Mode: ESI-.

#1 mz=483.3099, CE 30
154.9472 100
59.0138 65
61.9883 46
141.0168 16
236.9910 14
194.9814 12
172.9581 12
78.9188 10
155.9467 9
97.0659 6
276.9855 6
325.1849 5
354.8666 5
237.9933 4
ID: Fragments with one fitting formula: 97.0659 C6H9O-, 59.0138 C2H3O2-. No formula scored well. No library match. Observed at 10.2 min.

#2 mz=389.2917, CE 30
59.0138 100 C2H3O2-
60.0171 2
299.0257 1
ID: Best ion formula, uncertain: C21H41O6-. A better scan would help confirm this. (p = 0.87) The spectrum may be mixed. Observed at 8.3 min.

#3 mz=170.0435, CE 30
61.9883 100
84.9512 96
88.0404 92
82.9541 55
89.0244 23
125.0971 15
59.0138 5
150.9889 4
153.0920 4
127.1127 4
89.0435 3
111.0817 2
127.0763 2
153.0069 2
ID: Fragments with one fitting formula: 89.0244 C3H5O3-, 88.0404 C3H6NO2-. No formula scored well. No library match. The spectrum may be mixed. Observed at 1.2 min.

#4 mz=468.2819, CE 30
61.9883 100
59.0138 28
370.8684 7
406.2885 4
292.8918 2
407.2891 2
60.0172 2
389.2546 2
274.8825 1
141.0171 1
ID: Fragments with one fitting formula: 59.0138 C2H3O2-. Tentative formulas, best first: C21H42NO10-, score 0.78. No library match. Observed at 3.1 min.

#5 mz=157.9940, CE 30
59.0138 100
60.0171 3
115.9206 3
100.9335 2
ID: Best ion formula, uncertain: C2H6O6P-. What was isolated is the M+1 isotope of that ion. (p = 0.66). Observed at 2.3 min.

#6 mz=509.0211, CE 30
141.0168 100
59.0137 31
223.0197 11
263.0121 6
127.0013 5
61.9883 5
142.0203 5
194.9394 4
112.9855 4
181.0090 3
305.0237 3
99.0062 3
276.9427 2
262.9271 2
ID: Reads as salt cluster ion (C12H19O13Na6-). (p = 0.65). Observed at 1.9 min.

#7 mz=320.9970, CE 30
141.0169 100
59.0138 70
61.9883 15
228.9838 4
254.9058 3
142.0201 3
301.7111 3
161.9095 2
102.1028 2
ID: Reads as salt cluster ion (C6H12O10PNa2-). (p = 0.96). Observed at 2.3 min.

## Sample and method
Organism: Homo sapiens
Instrument: Thermo Q Exactive Orbitrap
Preparation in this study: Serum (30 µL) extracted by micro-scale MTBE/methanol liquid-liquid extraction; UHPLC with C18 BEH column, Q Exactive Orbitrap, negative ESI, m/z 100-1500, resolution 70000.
Study design: Untargeted serum lipidomics to study treatment-resistant depression and the effect of a single ayahuasca session. Patients with treatment-resistant depression and healthy controls received ayahuasca or placebo in a double-blind design.
This injection: clinical group: treatment-resistant depression; material: blood serum; chromatography: Reversed phase; ACQUITY UPLC BEH C18 (50 x 2.1 mm, 1.7 µm); sample source: Blood serum
Title: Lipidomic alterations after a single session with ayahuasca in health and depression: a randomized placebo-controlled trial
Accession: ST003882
